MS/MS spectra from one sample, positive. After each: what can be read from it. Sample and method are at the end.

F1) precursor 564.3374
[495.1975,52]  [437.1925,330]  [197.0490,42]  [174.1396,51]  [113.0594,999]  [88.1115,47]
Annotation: Tentative composition C27H50NO11+. A better scan would help confirm this. The spectrum may be mixed. Observed at 90 s. Collision energy 30.
Peak formulas, by exact mass: 113.0594: C6H9O2+; 88.1115: C5H14N+

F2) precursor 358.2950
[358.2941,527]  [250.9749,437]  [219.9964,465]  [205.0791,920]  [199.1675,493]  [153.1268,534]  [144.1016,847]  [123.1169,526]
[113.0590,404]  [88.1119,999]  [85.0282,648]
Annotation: Tentative composition C20H40NO4+. The spectrum may be mixed. Observed at 90 s. Collision energy 30.
Peak formulas, by exact mass: 358.2941: C20H40NO4+ precursor; 153.1268: C10H17O+; 144.1016: C7H14NO2+; 123.1169: C9H15+; 113.0590: C6H9O2+; 88.1119: C5H14N+; 85.0282: C4H5O2+

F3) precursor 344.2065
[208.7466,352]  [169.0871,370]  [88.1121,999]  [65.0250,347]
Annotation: Tentative composition C17H30NO6+. A better scan would help confirm this. The spectrum may be mixed. Observed at 90 s. Collision energy 30.
Peak formulas, by exact mass: 88.1121: C5H14N+; 65.0250: C4H3N+•

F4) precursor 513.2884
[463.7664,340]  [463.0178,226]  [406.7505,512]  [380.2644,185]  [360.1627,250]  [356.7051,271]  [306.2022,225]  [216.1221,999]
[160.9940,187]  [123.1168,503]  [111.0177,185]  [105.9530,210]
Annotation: Tentative composition C26H42NO9+. The selected precursor is its M+1 isotope peak. The spectrum may be mixed. Observed at 91 s. Collision energy 30.

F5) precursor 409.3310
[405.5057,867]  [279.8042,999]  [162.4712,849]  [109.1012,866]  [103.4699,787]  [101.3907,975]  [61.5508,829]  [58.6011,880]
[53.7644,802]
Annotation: Tentative composition C25H45O4+. A better scan would help confirm this. Some main peaks are unassigned, so the spectrum may be mixed. The spectrum may be mixed. Observed at 91 s. Collision energy 30.

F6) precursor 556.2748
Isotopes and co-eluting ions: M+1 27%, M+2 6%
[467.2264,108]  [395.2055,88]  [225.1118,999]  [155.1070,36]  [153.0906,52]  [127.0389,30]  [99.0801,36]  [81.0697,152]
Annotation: Ion C27H42NO11+, likely [M+NH4]+ of C27H38O11; structure open. Likely class: Carboxylic acids and derivatives. Observed at 91 s. Collision energy 30.
Peak formulas, by exact mass: 467.2264: C24H35O9+; 395.2055: C21H31O7+; 225.1118: C12H17O4+; 153.0906: C9H13O2+; 81.0697: C6H9+
Chance of each structure for C27H38O11 [M+NH4]+: C=CC(=O)OCC(CC)(COCCC(=O)OCC(CC)(COC(=O)C=C)COC(=O)C=C)COC(=O)C=C: 46%; C=CC(=O)OCCC(=O)OCC(CC)(COCC(CC)(COC(=O)C=C)COC(=O)C=C)COC(=O)C=C (in silico): 4%; not listed: 50%

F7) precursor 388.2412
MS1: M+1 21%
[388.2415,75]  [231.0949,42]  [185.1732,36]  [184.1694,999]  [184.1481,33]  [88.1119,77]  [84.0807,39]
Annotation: By mass alone: 88.1119 C5H14N+. Ranked ion formulas (unconfirmed): C22H34N3OS+ (score 0.43, explains 76%). Observed at 91 s. Collision energy 30.

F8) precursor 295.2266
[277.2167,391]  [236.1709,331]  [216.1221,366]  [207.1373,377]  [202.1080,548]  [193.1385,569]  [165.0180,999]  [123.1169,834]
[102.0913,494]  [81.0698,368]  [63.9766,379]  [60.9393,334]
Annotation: Tentative composition C18H31O3+. Some main peaks are unassigned, so the spectrum may be mixed. The spectrum may be mixed. Observed at 92 s. Collision energy 30.

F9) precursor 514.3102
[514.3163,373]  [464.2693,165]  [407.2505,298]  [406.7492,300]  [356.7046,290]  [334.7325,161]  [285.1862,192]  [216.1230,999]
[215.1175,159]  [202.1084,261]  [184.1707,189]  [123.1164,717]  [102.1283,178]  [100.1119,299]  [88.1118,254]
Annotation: By mass alone: 123.1164 C9H15+, 100.1119 C6H14N+, 88.1118 C5H14N+. The spectrum may be mixed. Observed at 92 s. Collision energy 30.

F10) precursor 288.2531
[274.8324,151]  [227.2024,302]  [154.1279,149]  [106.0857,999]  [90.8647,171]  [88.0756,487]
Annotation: Tentatively Lauryl diethanolamide, CCCCCCCCCCCC(=O)N(CCO)CCO or a related isomer (C16H33NO3, [M+H]+). A better scan would help confirm this. The spectrum may be mixed. Observed at 92 s. Collision energy 30.
Peak formulas, by exact mass: 106.0857: C4H12NO2+; 88.0756: C4H10NO+
Chance of each structure for C16H33NO3 [M+H]+: Lauryl diethanolamide, CCCCCCCCCCCC(=O)N(CCO)CCO: 29%; not listed: 71%

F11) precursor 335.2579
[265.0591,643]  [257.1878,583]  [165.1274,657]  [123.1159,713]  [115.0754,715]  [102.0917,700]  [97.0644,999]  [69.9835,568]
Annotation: Tentative composition C21H35O3+. The spectrum may be mixed. Observed at 92 s. Collision energy 30.
Peak formulas, by exact mass: 165.1274: C11H17O+; 123.1159: C9H15+; 115.0754: C6H11O2+; 97.0644: C6H9O+
Chance of each structure for C21H36O4 [M+H-H2O]+: CCC=CC(CC)CC(C)=CC1(CC)CC(CC)C(CC(=O)O)OO1: 11%; not listed: 89%

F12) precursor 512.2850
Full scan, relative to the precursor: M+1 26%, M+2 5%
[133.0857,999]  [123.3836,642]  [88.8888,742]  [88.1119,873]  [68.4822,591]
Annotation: Tentative composition C26H42NO9+. A better scan would help confirm this. Some main peaks are unassigned, so the spectrum may be mixed. Observed at 93 s. Collision energy 30.

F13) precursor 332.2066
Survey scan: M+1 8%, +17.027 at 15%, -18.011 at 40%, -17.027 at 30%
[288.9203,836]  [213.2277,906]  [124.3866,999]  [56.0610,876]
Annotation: Tentative composition C16H30NO6+. A better scan would help confirm this. Some main peaks are unassigned, so the spectrum may be mixed. Observed at 93 s. Collision energy 30.

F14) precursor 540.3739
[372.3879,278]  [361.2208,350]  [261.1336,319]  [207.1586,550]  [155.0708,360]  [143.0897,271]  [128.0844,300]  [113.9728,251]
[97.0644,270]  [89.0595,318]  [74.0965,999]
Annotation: Tentative composition C26H54NO10+. The spectrum may be mixed. Observed at 93 s. Collision energy 30.
Peak formulas, by exact mass: 261.1336: C12H21O6+; 207.1586: C10H23O4+; 155.0708: C8H11O3+; 97.0644: C6H9O+; 89.0595: C4H9O2+

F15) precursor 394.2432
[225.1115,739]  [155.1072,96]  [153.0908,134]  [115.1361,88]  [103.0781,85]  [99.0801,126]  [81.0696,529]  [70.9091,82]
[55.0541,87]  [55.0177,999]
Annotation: Tentative composition C18H36NO8+. Another ion of the same compound would help confirm this. The spectrum may be mixed. Observed at 94 s. Collision energy 30.
Peak formulas, by exact mass: 155.1072: C9H15O2+; 153.0908: C9H13O2+; 99.0801: C6H11O+; 81.0696: C6H9+; 55.0541: C4H7+; 55.0177: C3H3O+

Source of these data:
Species: Caenorhabditis elegans
Mass spectrometer: Thermo Orbitrap ID-X Tribrid
Sample: method: positive mode lipidomics, C18; time: day 1 adult; material: whole worms (day 1 adults); medium: NGM plates with OP50, 51 mM NaCl; genotype: osm-8(dr170) ptr-23(dr180) double mutant; chromatography: Reversed phase; Thermo Accucore Vanquish C18+ UHPLC (100 x 2.1mm, 1.5um)
Title: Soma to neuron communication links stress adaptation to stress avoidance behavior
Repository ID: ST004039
